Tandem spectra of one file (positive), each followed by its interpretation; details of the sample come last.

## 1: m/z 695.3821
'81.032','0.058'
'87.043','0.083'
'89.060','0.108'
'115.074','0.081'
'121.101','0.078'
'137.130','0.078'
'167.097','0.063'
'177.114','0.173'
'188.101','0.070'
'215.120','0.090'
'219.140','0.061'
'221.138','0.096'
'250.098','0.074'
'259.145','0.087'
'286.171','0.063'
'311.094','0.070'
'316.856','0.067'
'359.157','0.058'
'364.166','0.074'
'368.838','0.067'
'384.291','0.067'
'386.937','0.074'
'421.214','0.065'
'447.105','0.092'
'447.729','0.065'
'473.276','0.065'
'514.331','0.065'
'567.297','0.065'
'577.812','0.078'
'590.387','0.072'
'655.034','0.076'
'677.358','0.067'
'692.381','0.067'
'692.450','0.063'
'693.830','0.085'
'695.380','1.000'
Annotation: The ion is C31H60NaO15+. This ion alone may not settle the call. Retention 4.0 min.

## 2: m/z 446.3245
'105.059','0.026'
'120.083','0.023'
'128.069','0.052'
'133.085','0.021'
'140.104','0.045'
'149.133','0.022'
'157.099','0.028'
'160.116','0.020'
'161.130','0.031'
'162.137','0.022'
'164.105','0.025'
'222.141','0.026'
'230.118','0.020'
'232.773','0.026'
'238.953','0.020'
'271.205','0.066' = C19H27O+
'272.207','0.041'
'273.218','0.032'
'297.129','0.024'
'351.185','0.021'
'362.721','0.022'
'394.121','0.023'
'396.231','0.020'
'403.243','0.026'
'406.033','0.028'
'410.310','0.023'
'424.850','0.026'
'427.284','0.034'
'428.183','0.024'
'428.317','1.000' = C27H42NO3+ loss of H2O
'429.229','0.037'
'429.321','0.291'
'430.332','0.176'
'431.305','0.021'
'431.329','0.026'
'444.248','0.024'
Annotation: The ion is C27H44NO4+. A better scan would help confirm this. Confidence 0.96. Retention 4.0 min.

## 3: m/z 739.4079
'81.032','0.077' = C3H6NaO+
'83.050','0.061' = C5H7O+
'89.060','0.103' = C4H9O2+
'93.072','0.066'
'128.069','0.061'
'129.068','0.089'
'132.087','0.127'
'133.085','0.164'
'153.092','0.136' = C9H13O2+
'159.078','0.094'
'159.097','0.087'
'159.119','0.085'
'174.139','0.066'
'176.101','0.063'
'177.112','0.127' = C8H17O4+
'247.130','0.103'
'259.160','0.099'
'281.152','0.063'
'322.704','0.094'
'326.222','0.096'
'329.195','0.085'
'353.728','0.085'
'391.147','0.063'
'428.341','0.068'
'433.935','0.070'
'449.185','0.075' = C16H33O14+
'551.304','0.070'
'645.371','0.085' = C29H57O15+ loss of C4H7NaO
'651.545','0.063'
'653.341','0.068'
'676.853','0.103'
'699.148','0.082'
'701.418','0.077'
'722.471','0.075'
'737.424','0.127'
'739.409','1.000' = C33H64NaO16+ (precursor)
Annotation: Likely formula C33H64O16 ([M+Na]+, ion C33H64NaO16+). This ion alone may not settle the call. Confidence 0.88. Retention 4.0 min.

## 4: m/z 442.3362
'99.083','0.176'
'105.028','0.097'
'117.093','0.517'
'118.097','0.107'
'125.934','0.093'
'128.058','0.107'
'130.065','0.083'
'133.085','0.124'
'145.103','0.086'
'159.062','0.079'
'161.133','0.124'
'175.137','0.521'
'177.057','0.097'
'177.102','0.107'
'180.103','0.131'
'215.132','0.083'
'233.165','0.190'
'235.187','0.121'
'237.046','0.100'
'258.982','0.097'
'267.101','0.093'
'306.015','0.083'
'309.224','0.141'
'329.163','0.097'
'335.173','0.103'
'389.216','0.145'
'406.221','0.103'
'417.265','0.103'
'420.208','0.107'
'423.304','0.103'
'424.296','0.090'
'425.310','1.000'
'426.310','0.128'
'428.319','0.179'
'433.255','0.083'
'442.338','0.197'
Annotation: Best ion formula, uncertain: C21H48NO8+. A better scan would help confirm this. Retention 4.0 min.

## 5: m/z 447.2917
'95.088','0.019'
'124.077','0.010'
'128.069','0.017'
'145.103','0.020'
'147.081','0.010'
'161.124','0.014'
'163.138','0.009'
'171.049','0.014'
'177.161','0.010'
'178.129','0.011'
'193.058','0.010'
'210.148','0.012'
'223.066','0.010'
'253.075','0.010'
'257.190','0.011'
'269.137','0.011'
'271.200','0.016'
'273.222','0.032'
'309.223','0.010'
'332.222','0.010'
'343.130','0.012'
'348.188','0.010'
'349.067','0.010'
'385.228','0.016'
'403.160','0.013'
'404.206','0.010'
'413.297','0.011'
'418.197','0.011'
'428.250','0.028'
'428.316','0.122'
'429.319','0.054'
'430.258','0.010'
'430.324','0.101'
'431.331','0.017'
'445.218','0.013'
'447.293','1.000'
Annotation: Best ion formula, uncertain: C21H44NaO8+. This ion alone may not settle the call. Retention 4.0 min.

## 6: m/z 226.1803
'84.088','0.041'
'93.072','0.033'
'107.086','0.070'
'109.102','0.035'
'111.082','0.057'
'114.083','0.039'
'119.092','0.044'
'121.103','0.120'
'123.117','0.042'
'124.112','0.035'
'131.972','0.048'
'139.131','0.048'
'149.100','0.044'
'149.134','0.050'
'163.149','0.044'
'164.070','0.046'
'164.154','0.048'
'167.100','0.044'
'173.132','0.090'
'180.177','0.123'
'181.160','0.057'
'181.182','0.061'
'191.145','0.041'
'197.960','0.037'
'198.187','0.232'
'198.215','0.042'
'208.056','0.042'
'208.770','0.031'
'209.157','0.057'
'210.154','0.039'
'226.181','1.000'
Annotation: The ion is C13H24NO2+. Retention 4.0 min.

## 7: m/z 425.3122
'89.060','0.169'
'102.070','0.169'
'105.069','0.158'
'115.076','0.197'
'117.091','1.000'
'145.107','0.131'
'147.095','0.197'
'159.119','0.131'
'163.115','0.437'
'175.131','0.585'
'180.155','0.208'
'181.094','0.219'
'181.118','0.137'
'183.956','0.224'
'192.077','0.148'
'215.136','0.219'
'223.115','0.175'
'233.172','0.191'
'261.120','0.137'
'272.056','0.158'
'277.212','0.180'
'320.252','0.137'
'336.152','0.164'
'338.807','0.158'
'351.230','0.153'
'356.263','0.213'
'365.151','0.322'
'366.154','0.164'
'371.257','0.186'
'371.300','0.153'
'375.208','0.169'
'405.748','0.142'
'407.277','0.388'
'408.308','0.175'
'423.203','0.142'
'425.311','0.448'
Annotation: Best ion formula, uncertain: C21H45O8+. A better scan would help confirm this. Retention 4.1 min.

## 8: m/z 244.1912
'81.070','0.030'
'83.086','0.054' = C6H11+
'86.059','0.016'
'95.086','0.044' = C7H11+
'96.082','0.013'
'97.103','0.030'
'107.084','0.013'
'109.099','0.022'
'118.089','0.015'
'124.110','0.028'
'126.093','0.016'
'135.115','0.032'
'137.096','0.016'
'139.148','0.039'
'149.131','0.022'
'155.877','0.015'
'162.851','0.015'
'163.149','0.107' = C12H19+ loss of CH7NO3
'180.173','0.124'
'181.111','0.016'
'181.158','0.048'
'181.181','0.027'
'183.138','0.015'
'190.159','0.015'
'191.143','0.031'
'198.184','0.033'
'199.173','0.014'
'208.164','0.026'
'209.150','0.018'
'220.882','0.016'
'222.123','0.019'
'225.163','0.020'
'226.180','1.000' = C13H24NO2+ loss of H2O
'227.184','0.106'
'228.185','0.015'
'244.189','0.030' = C13H26NO3+ (precursor)
Annotation: Likely formula C13H25NO3 ([M+H]+, ion C13H26NO3+). A better scan would help confirm this. Confidence 0.84. Retention 4.1 min.
Possible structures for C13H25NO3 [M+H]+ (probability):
  N-Undecanoylglycine, CCCCCCCCCCC(=O)NCC(=O)O (30%)
  none of these (70%)

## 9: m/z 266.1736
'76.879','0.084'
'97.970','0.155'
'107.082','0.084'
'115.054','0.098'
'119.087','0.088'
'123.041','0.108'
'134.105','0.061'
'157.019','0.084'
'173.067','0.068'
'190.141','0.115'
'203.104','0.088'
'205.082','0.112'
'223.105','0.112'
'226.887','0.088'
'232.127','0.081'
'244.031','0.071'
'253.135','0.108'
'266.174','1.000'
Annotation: Best ion formula, uncertain: C13H25NNaO3+. This ion alone may not settle the call. Retention 4.1 min.

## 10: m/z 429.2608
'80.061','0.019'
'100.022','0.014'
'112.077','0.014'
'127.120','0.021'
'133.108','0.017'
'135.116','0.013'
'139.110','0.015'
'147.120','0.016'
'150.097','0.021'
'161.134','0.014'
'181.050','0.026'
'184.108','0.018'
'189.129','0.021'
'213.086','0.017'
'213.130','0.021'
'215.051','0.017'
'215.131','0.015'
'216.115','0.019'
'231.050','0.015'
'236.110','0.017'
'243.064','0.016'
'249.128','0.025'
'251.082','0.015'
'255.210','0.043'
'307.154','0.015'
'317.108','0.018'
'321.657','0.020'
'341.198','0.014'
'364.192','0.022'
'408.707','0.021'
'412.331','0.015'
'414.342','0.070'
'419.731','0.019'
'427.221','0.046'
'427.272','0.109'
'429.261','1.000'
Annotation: The ion is C24H38NaO5+. This ion alone may not settle the call. Retention 4.1 min.

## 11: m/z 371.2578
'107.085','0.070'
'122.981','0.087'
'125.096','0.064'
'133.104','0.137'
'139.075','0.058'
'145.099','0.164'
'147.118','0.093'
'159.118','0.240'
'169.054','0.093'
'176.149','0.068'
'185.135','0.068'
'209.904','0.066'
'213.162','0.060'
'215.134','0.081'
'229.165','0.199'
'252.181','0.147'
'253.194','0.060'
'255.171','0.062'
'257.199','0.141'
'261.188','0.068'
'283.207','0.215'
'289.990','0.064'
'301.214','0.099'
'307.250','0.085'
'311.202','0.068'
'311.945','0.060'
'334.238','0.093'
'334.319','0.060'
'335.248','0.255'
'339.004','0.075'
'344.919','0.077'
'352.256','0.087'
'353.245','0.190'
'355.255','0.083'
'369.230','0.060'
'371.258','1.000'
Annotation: Best ion formula, uncertain: C24H35O3+. May be an in-source fragment. Retention 4.1 min.

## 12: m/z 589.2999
'87.046','0.082'
'89.058','0.134'
'102.071','0.069'
'117.090','0.100'
'133.086','0.221'
'146.095','0.071'
'177.112','0.103'
'199.128','0.103'
'221.147','0.083'
'244.981','0.064'
'269.126','0.072'
'299.142','0.072'
'301.156','0.108' = C17H21N2O3+
'316.150','0.065' = C13H22N3O6+
'331.168','0.080' = C18H23N2O4+
'332.176','0.069' = C21H22N3O+
'333.183','0.417' = C18H25N2O4+
'343.165','0.063' = C19H23N2O4+
'346.192','0.244' = C22H24N3O+
'348.206','0.321' = C22H26N3O+
'374.181','0.063'
'392.205','0.096' = C19H28N4O5+•
'404.204','0.090'
'405.202','0.131' = C21H29N2O6+
'406.211','0.226'
'407.216','0.072'
'421.237','0.229'
'422.247','0.091'
'464.224','0.575' = C31H30NO3+
'465.225','0.379' = C26H31N3O5+•
'466.227','0.126'
'467.174','0.064'
'467.232','0.083'
'586.253','0.071'
'587.290','0.078'
'589.301','1.000' = C33H41N4O6+ (precursor)
Annotation: Likely formula C33H40N4O6 ([M+H]+, ion C33H41N4O6+). Class: Tetrapyrroles and derivatives. Confidence 0.72. Retention 4.1 min.
Possible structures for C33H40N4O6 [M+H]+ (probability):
  CC=C1C(=CC2=NC(=Cc3[nH]c(CC4NC(=O)C(CC)=C4C)c(C)c3CCC(=O)O)C(CCC(=O)O)=C2C)NC(=O)C1C (in silico) (10%)
  none of these (90%)

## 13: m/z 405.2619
'129.089','0.122'
'138.135','0.116'
'147.116','0.129'
'149.023','0.281' = C8H5O3+
'163.156','0.100'
'171.119','0.179'
'173.099','0.136'
'183.116','0.125' = C14H15+
'185.133','0.102' = C14H17+
'193.050','0.544' = C10H9O4+
'194.056','0.279'
'209.128','0.116'
'213.117','0.091'
'223.150','0.152'
'227.147','0.154'
'229.161','0.145'
'237.081','0.159'
'241.156','0.107'
'295.214','0.098'
'307.207','0.131' = C22H27O+ loss of C2H10O4
'309.221','0.100' = C22H29O+ loss of C2H8O4
'311.194','0.104'
'323.240','0.204'
'324.229','0.116' = C19H32O4+•
'333.232','0.145'
'341.247','0.122' = C23H33O2+ loss of CH2O2 + H2O
'351.232','0.635' = C24H31O2+ loss of 3 H2O
'352.225','0.098'
'359.071','0.231'
'360.077','0.138'
'369.243','1.000' = C24H33O3+ loss of 2 H2O
'370.244','0.163'
'385.089','0.374'
'387.252','0.887' = C24H35O4+ loss of H2O
'388.254','0.113'
'405.267','0.098' = C24H37O5+ (precursor)
Annotation: Likely formula C24H36O5 ([M+H]+, ion C24H37O5+). Class: Steroids and steroid derivatives. Confidence 0.80. Retention 4.2 min.
Possible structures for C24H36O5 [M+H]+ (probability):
  2beta,3beta-Dihydroxy-6-oxo-5alpha-chol-7-en-24-oic acid, CC(CCC(=O)O)C1CCC2C3=CC(=O)C4CC(O)C(O)CC4(C)C3CCC21C (8%)
  3alpha-Hydroxy-1,7-dioxo-5beta-cholan-24-oic Acid, CC(CCC(=O)O)C1CCC2C3C(=O)CC4CC(O)CC(=O)C4(C)C3CCC12C (5%)
  3alpha,11-Dihydroxy-12-oxo-5beta-chol-9(11)-en-24-oic Acid, CC(CCC(=O)O)C1CCC2C3CCC4CC(O)CCC4(C)C3=C(O)C(=O)C12C (4%)
  none of these (83%)

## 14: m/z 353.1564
'79.054','0.021' = C6H7+
'93.071','0.061' = C7H9+
'95.050','0.016' = C6H7O+
'109.101','0.073' = C8H13+
'131.087','0.027' = C10H11+
'133.085','0.017'
'151.109','0.072' = C8H16NaO+
'152.117','0.019'
'173.066','0.017'
'175.110','0.019' = C10H16NaO+
'185.024','0.016'
'197.105','0.033'
'203.179','0.017'
'217.042','0.019'
'217.142','0.016'
'218.066','0.024'
'229.922','0.017'
'233.118','0.055' = C14H17O3+
'235.133','0.071' = C14H19O3+
'255.134','0.017'
'285.957','0.022'
'290.879','0.018'
'293.091','0.024'
'293.138','0.130'
'294.141','0.037'
'295.149','0.016'
'311.057','0.019'
'318.218','0.024'
'319.146','0.019'
'321.170','0.019'
'333.179','0.017'
'333.712','0.037'
'334.219','0.032'
'343.201','0.016'
'351.209','0.016'
'353.158','1.000' = C16H26NaO7+ (precursor)
Annotation: Best ion formula, uncertain: C16H26NaO7+. Confidence 0.80. Retention 4.2 min.

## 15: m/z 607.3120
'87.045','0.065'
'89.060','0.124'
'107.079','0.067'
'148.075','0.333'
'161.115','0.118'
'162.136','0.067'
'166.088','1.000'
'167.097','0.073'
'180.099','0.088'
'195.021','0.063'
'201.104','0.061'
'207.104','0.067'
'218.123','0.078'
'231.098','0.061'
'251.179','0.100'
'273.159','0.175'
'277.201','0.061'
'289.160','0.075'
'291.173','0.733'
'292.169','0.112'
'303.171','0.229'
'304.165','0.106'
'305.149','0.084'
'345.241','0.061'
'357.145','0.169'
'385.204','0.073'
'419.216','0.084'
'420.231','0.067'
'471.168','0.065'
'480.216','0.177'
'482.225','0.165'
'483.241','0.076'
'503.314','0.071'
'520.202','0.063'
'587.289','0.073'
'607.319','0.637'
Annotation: By mass alone: 89.060 C4H9O2+, 87.045 C4H7O2+. No confident formula. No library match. Retention 4.2 min.

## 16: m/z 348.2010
'85.061','0.118'
'85.101','0.167' = C6H13+
'93.048','0.105'
'93.074','0.082'
'94.071','0.078'
'109.106','0.167'
'113.097','0.118' = C7H13O+
'123.115','0.180'
'133.100','0.118'
'148.073','0.088'
'151.081','0.098'
'151.111','0.654' = C10H15O+
'151.149','0.078' = C11H19+
'152.109','0.078'
'169.125','0.085'
'171.137','0.082' = C10H19O2+
'175.098','0.105' = C8H15O4+
'183.176','0.072'
'199.133','0.069' = C11H19O3+
'202.005','0.082'
'204.102','0.069'
'206.119','0.085'
'211.133','1.000' = C12H19O3+
'212.135','0.209'
'225.096','0.105'
'230.077','0.075'
'232.216','0.078'
'239.181','0.085'
'256.013','0.078'
'263.168','0.072'
'267.233','0.085'
'295.228','0.101'
'297.149','0.105'
'313.241','0.190'
'334.233','0.078'
'346.192','0.072'
Annotation: Best ion formula, uncertain: C16H30NO7+. Confidence 0.86. Retention 4.2 min.
Possible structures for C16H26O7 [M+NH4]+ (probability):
  Picrocrocin, CC1=C(C=O)C(C)(C)CC(OC2OC(CO)C(O)C(O)C2O)C1 (25%)
  Schizonepetoside C, CC(COC1OC(CO)C(O)C(O)C1O)=C1CCC(C)CC1=O (13%)
  CC1=CCC(C)C(C)(OC2OC(CO)C(O)C(O)C2O)CC1=O (3%)
  none of these (59%)

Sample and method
Organism or sample type: Homo sapiens
Instrument: maXis impact HD
Extract: 90% ethanol-water
Method: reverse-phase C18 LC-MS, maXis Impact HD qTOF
Material: stool (fecal swab)
Title: American Gut Phase 1 - Metabolomics
Tags: human, stool, fecal, metabolome
Repository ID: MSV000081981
